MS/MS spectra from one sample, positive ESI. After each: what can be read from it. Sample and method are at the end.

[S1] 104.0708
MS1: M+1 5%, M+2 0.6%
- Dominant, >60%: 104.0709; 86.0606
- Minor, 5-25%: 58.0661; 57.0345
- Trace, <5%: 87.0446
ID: Tentatively 3-aminoisobutanoic acid, CC(CN)C(=O)O or a related isomer (C4H9NO2, [M+H]+). Retention 0.4 min. Collision energy 35.
Annotated peaks: 58.0661 = C3H8N+ | 86.0606 = C4H8NO+ | 87.0446 = C4H7O2+ | 104.0709 = precursor
Candidates for C4H9NO2 [M+H]+, with the chance of each: 3-aminoisobutanoic acid, CC(CN)C(=O)O: 0.40 | other: 0.60

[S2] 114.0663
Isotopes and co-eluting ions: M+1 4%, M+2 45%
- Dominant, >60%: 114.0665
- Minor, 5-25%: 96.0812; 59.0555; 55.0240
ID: Tentative composition C4H8N3O+. Retention 0.4 min. Collision energy 35.

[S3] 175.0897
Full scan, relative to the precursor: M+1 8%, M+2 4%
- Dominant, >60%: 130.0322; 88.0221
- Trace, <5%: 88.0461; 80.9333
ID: C7H15N2OS+; most likely C7H14N2OS as [M+H]+. No structure assigned. Retention 0.4 min. Collision energy 35.
Annotated peaks: 88.0221 = C3H6NS+ | 130.0322 = C5H8NOS+

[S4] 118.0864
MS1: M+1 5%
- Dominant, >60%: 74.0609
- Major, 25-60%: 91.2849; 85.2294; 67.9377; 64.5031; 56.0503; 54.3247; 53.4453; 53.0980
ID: Ion formula C5H12NO2+; adduct and structure open. Some main peaks are unassigned, so the spectrum may be mixed. Retention 0.5 min. Collision energy 35.

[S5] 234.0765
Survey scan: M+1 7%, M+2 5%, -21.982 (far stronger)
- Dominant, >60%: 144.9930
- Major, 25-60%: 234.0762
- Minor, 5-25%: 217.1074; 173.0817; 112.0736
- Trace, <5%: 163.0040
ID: [M+Na]+ of C7H17NO4S; best candidate, uncertain: C[N+](C)(CCO)CCCS(=O)(=O)[O-]. Class: Organic sulfonic acids and derivatives. Retention 0.5 min. Collision energy 35.
Annotated peaks: 112.0736 = C4H11NNaO+ | 144.9930 = C3H6NaO3S+ | 163.0040 = C3H8NaO4S+ | 234.0762 = precursor
Candidates for C7H17NO4S [M+Na]+, with the chance of each: C[N+](C)(CCO)CCCS(=O)(=O)[O-]: 0.58 | other: 0.42

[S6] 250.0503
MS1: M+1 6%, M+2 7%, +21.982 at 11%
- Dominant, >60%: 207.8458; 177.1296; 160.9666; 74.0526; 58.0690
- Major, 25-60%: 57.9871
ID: Ion formula C7H17KNO4S+; adduct and structure open. Another ion of the same compound would help confirm this. Some main peaks are unassigned, so the spectrum may be mixed. Retention 0.5 min. Collision energy 35.

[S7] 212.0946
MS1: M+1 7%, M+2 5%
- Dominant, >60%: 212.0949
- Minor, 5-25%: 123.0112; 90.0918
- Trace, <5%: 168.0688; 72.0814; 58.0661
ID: Ion formula C7H18NO4S+; adduct and structure open. Retention 0.6 min. Collision energy 35.
Annotated peaks: 58.0661 = C3H8N+ | 72.0814 = C4H10N+ | 90.0918 = C4H12NO+ | 123.0112 = C3H7O3S+ | 168.0688 = C5H14NO3S+ | 212.0949 = precursor
Candidates for C7H17NO4S [M+H]+, with the chance of each: C[N+](C)(CCO)CCCS(=O)(=O)[O-]: 0.30 | other: 0.70

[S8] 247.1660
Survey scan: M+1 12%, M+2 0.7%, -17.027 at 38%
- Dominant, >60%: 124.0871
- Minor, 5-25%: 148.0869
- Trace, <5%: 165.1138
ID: Tentative composition C12H19N6+. Retention 0.6 min. Collision energy 35.
Annotated peaks: 124.0871 = C6H10N3+ | 148.0869 = C8H10N3+

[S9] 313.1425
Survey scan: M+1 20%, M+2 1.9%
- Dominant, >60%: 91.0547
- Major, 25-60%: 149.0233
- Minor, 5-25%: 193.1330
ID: Likely Benzyl butyl phthalate, CCCCOC(=O)c1ccccc1C(=O)OCc1ccccc1 or a close isomer (C19H20O4, [M+H]+). Retention 0.6 min. Collision energy 35.
Annotated peaks: 91.0547 = C7H7+ | 149.0233 = C8H5O3+
Candidates for C19H20O4 [M+H]+, with the chance of each: Benzyl butyl phthalate, CCCCOC(=O)c1ccccc1C(=O)OCc1ccccc1: 0.86 | other: 0.14

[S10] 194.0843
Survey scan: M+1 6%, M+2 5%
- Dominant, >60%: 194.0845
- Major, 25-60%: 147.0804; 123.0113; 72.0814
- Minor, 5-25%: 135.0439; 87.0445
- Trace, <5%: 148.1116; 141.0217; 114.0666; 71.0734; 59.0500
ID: C7H16NO3S+; most likely C7H17NO4S as [M+H-H2O]+. No structure assigned. This scan alone may not settle the call. Retention 0.6 min. Collision energy 35.
Annotated peaks: 72.0814 = C4H10N+ | 87.0445 = C4H7O2+ | 123.0113 = C3H7O3S+ | 194.0845 = precursor
Candidates for C7H17NO4S [M+H-H2O]+, with the chance of each: 3-[2-hydroxypropyl(methyl)amino]propane-1-sulfonic acid, CC(O)CN(C)CCCS(=O)(=O)O: 0.32 | other: 0.68

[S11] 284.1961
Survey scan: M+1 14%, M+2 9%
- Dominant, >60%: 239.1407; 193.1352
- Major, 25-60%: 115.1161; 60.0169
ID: Tentative composition C14H26N3O3+. This scan alone may not settle the call. Retention 0.6 min. Collision energy 35.

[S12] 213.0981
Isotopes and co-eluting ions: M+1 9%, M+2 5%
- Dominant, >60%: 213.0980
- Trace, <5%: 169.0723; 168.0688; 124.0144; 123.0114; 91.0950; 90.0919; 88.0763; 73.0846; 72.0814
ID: Ion formula C7H18NO4S+; adduct and structure open. The selected precursor is its M+1 isotope peak. Retention 0.7 min. Collision energy 35.

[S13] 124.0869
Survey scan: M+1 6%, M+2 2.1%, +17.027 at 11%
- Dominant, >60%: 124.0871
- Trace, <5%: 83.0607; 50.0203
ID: Ion formula C6H10N3+; adduct and structure open. This scan alone may not settle the call. Retention 0.8 min. Collision energy 35.
Annotated peaks: 83.0607 = C4H7N2+ | 124.0871 = precursor

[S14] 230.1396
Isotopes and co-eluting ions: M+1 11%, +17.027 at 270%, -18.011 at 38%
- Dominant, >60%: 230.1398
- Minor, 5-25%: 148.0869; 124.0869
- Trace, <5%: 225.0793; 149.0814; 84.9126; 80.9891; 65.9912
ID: Ion formula C12H16N5+; adduct and structure open. This scan alone may not settle the call. Retention 0.8 min. Collision energy 35.
Annotated peaks: 124.0869 = C6H10N3+ | 148.0869 = C8H10N3+ | 149.0814 = C7H9N4+ | 230.1398 = precursor

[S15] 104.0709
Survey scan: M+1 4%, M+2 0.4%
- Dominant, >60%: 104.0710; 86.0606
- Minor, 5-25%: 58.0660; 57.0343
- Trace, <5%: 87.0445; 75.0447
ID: Tentatively 3-aminoisobutanoic acid, CC(CN)C(=O)O or a related isomer (C4H9NO2, [M+H]+). Retention 0.8 min. Collision energy 35.
Annotated peaks: 57.0343 = C3H5O+ | 58.0660 = C3H8N+ | 75.0447 = C3H7O2+ | 86.0606 = C4H8NO+ | 104.0710 = precursor
Candidates for C4H9NO2 [M+H]+, with the chance of each: 3-aminoisobutanoic acid, CC(CN)C(=O)O: 0.40 | other: 0.60

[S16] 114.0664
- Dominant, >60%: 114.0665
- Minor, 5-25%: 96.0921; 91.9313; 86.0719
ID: Ion formula C4H8N3O+; adduct and structure open. This scan alone may not settle the call. The spectrum may be mixed. Retention 0.8 min. Collision energy 35.

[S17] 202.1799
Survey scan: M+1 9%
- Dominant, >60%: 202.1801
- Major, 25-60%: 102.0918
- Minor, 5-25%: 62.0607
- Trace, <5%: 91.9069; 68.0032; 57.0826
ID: [M+H]+ of C11H23NO2, probably 4-Hydroxy-1-(2-hydroxyethyl)-2,2,6,6-tetramethylpiperidine, CC1(C)CC(O)CC(C)(C)N1CCO. Retention 0.8 min. Collision energy 35.
Annotated peaks: 62.0607 = C2H8NO+ | 102.0918 = C5H12NO+ | 202.1801 = precursor
Candidates for C11H23NO2 [M+H]+, with the chance of each: 4-Hydroxy-1-(2-hydroxyethyl)-2,2,6,6-tetramethylpiperidine, CC1(C)CC(O)CC(C)(C)N1CCO: 0.77 | 1-(methoxymethyl)-2,2,6,6-tetramethylpiperidin-4-ol, COCN1C(C)(C)CC(O)CC1(C)C: 0.03 | other: 0.20

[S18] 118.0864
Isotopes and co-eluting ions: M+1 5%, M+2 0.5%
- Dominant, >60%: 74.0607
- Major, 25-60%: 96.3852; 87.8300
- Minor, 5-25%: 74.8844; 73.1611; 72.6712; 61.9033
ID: Ion formula C5H12NO2+; adduct and structure open. Some main peaks are unassigned, so the spectrum may be mixed. Retention 0.9 min. Collision energy 35.

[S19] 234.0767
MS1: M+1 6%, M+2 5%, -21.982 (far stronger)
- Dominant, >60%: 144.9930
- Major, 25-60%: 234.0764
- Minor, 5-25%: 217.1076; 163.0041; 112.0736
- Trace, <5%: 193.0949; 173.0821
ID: [M+Na]+ of C7H17NO4S; best candidate, uncertain: C[N+](C)(CCO)CCCS(=O)(=O)[O-]. Class: Organic sulfonic acids and derivatives. Retention 0.9 min. Collision energy 35.
Annotated peaks: 112.0736 = C4H11NNaO+ | 144.9930 = C3H6NaO3S+ | 163.0041 = C3H8NaO4S+ | 234.0764 = precursor
Candidates for C7H17NO4S [M+Na]+, with the chance of each: C[N+](C)(CCO)CCCS(=O)(=O)[O-]: 0.59 | other: 0.41

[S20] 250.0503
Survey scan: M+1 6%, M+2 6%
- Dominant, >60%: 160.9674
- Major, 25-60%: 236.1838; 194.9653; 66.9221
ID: Likely inorganic or metal-containing ion. Retention 0.9 min. Collision energy 35.

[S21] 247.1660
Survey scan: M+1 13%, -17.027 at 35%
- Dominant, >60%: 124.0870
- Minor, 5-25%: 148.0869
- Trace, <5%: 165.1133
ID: Tentative composition C12H19N6+. Retention 1.0 min. Collision energy 35.
Annotated peaks: 124.0870 = C6H10N3+ | 148.0869 = C8H10N3+ | 165.1133 = C8H13N4+

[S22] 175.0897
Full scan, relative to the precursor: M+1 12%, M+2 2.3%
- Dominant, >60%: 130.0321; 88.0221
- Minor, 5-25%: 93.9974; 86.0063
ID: [M+H]+ of C7H14N2OS; best candidate, uncertain: N,N-dimethylmorpholine-4-carbothioamide, CN(C)C(=S)N1CCOCC1. Retention 1.0 min. Collision energy 35.
Annotated peaks: 86.0063 = C3H4NS+ | 88.0221 = C3H6NS+ | 130.0321 = C5H8NOS+
Candidates for C7H14N2OS [M+H]+, with the chance of each: N,N-dimethylmorpholine-4-carbothioamide, CN(C)C(=S)N1CCOCC1: 0.59 | other: 0.41

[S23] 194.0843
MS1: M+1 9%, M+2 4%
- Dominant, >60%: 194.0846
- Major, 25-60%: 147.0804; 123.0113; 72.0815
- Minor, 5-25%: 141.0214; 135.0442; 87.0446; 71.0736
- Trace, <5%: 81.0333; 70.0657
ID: C7H16NO3S+; most likely C7H17NO4S as [M+H-H2O]+. No structure assigned. This scan alone may not settle the call. Retention 1.0 min. Collision energy 35.
Annotated peaks: 70.0657 = C4H8N+ | 72.0815 = C4H10N+ | 87.0446 = C4H7O2+ | 123.0113 = C3H7O3S+ | 194.0846 = precursor
Candidates for C7H17NO4S [M+H-H2O]+, with the chance of each: 3-[2-hydroxypropyl(methyl)amino]propane-1-sulfonic acid, CC(O)CN(C)CCCS(=O)(=O)O: 0.32 | other: 0.68

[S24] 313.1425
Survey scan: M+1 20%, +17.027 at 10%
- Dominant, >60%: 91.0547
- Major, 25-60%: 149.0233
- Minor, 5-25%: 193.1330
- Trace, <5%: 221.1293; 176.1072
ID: Likely Benzyl butyl phthalate, CCCCOC(=O)c1ccccc1C(=O)OCc1ccccc1 or a close isomer (C19H20O4, [M+H]+). Retention 1.0 min. Collision energy 35.
Annotated peaks: 91.0547 = C7H7+ | 149.0233 = C8H5O3+
Candidates for C19H20O4 [M+H]+, with the chance of each: Benzyl butyl phthalate, CCCCOC(=O)c1ccccc1C(=O)OCc1ccccc1: 0.86 | other: 0.14

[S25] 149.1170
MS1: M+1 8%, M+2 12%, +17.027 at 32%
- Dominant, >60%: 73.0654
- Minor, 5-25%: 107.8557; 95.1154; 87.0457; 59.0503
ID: Ion formula C7H17O3+; adduct and structure open. This scan alone may not settle the call. Retention 1.1 min. Collision energy 35.
Annotated peaks: 73.0654 = C4H9O+
Candidates for C7H16O3 [M+H]+, with the chance of each: 1-(1-methoxypropan-2-yloxy)propan-2-ol, COCC(C)OCC(C)O: 0.07 | CC(CO)OCC(C)(C)O (in silico): 0.05 | other: 0.88

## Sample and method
Sample origin: Mus musculus
MS platform: Thermo Q Exactive Orbitrap
Material: fetal brain
Time: embryonic day 18
Treatment: 13C-glucose infusion of dam for 3 hours
Genotype: Akita diabetic dam
Health: diabetic pregnancy (hyperglycemic)
Title: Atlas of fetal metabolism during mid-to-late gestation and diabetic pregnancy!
